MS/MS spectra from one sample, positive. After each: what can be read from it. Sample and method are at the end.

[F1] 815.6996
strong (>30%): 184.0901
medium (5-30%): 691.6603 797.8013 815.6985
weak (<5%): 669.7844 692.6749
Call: Best ion formula, uncertain: C47H96N2O6P+. A better scan would help confirm this. tR 24.0 min.

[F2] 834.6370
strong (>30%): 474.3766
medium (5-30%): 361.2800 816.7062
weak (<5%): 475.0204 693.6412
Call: Best ion formula, uncertain: C49H89NO7P+. A better scan would help confirm this. tR 24.0 min.

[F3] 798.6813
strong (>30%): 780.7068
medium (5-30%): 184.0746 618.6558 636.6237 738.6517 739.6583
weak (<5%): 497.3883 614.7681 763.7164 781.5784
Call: Composition C47H92NO8+; not identified further. A better scan would help confirm this. tR 24.0 min.

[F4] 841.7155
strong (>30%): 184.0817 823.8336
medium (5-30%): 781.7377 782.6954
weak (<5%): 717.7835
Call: Best ion formula, uncertain: C49H98N2O6P+. A better scan would help confirm this. tR 24.1 min.

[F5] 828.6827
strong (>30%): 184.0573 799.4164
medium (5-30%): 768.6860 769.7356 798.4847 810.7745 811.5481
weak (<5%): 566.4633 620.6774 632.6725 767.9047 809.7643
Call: Composition C48H95NO7P+; not identified further. A better scan would help confirm this. tR 24.1 min.

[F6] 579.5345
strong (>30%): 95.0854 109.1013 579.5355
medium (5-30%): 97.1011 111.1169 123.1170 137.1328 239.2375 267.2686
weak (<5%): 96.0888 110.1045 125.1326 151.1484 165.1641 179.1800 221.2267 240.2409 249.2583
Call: Fragment formulas: 123.1170 C9H15+, 109.1013 C8H13+, 95.0854 C7H11+. Best ion formula, uncertain: C37H71O4+. tR 24.2 min.

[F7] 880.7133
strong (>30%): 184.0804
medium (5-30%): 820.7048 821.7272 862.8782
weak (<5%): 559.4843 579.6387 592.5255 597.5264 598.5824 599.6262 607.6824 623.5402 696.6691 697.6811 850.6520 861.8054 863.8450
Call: Composition C52H99NO7P+; not identified further. A better scan would help confirm this. tR 24.3 min.

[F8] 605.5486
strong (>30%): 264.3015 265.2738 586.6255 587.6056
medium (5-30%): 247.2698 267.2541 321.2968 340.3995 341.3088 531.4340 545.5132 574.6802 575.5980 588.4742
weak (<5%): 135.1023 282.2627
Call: Best ion formula, uncertain: C39H73O4+. A better scan would help confirm this. tR 24.3 min.

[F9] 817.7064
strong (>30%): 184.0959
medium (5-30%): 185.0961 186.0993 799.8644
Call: Best ion formula, uncertain: C47H96N2O6P+. What was isolated is the M+2 isotope of that ion. tR 24.4 min.

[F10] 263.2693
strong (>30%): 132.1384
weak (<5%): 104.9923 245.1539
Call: Best ion formula, uncertain: C14H35N2O2+. tR 24.4 min.

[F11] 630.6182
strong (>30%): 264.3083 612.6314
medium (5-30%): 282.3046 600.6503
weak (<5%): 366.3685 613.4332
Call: Composition C42H80NO2+; not identified further. A better scan would help confirm this. Some main peaks are unassigned, so the spectrum may be mixed. tR 24.5 min.

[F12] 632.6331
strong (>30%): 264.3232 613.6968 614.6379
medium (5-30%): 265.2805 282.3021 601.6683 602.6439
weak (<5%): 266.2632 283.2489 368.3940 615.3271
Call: Composition C42H82NO2+; not identified further. A better scan would help confirm this. Some main peaks are unassigned, so the spectrum may be mixed. tR 24.5 min.

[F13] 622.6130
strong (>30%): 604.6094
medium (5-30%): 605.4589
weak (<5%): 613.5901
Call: Best ion formula, uncertain: C40H80NO3+. tR 24.5 min.

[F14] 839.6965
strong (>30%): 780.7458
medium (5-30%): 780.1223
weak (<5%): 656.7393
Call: Best ion formula, uncertain: C47H97N2NaO6P+. A better scan would help confirm this. Some main peaks are unassigned, so the spectrum may be mixed. tR 24.6 min.

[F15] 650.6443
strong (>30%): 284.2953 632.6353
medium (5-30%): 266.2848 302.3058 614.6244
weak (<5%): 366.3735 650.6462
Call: Neutral losses: H2O to 632.6353. Assigned ions: 632.6353 C42H82NO2+, 284.2953 C18H38NO+. Tentatively the lipid Cer 42:1;O2 (C42H83NO3, [M+H]+). tR 24.7 min.

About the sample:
Species: Homo sapiens
Mass spectrometer: LTQ Velos ETD
Study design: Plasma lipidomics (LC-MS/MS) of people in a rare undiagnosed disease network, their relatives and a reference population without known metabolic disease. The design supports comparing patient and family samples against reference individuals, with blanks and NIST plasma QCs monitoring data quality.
Method: LC-MS/MS lipidomics positive mode
Material: blood plasma
Clinical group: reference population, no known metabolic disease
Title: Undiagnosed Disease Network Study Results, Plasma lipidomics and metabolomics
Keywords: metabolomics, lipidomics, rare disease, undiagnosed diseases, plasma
